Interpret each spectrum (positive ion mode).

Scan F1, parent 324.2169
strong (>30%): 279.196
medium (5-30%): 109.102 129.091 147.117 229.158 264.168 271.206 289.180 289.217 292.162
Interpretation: Likely formula C18H26O4 ([M+NH4]+, ion C18H30NO4+). A better scan would help confirm this. Retention 610 s.
Annotated peaks: m/z 109.102 C8H13+; m/z 129.091 C7H13O2+; m/z 147.117 C11H15+; m/z 229.158 C16H21O+ loss of C2H9NO3; m/z 279.196 C17H27O3+ loss of CH3NO; m/z 289.180 C18H25O3+ loss of H2O + NH3

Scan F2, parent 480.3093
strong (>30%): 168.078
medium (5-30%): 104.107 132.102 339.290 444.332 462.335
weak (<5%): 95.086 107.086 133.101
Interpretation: A weak lead: LPE 18:1, C23H46NO7P, [M+H]+. Retention 615 s.
Annotated peaks: m/z 104.107 C5H14NO+; m/z 132.102 C6H14NO2+; m/z 168.078 C5H15NO3P+; m/z 339.290 C21H39O3+

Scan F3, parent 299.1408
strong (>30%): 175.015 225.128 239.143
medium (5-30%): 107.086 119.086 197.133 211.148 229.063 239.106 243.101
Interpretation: By mass alone: 119.086 C9H11+, 107.086 C8H11+. No formula scored well. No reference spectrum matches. Retention 593 s.

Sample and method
Source given for the study: environmental samples
Mass spectrometer: Q Exactive
Preparation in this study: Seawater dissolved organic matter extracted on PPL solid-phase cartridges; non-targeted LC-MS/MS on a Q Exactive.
Extract: PPL solid-phase extraction
Setting: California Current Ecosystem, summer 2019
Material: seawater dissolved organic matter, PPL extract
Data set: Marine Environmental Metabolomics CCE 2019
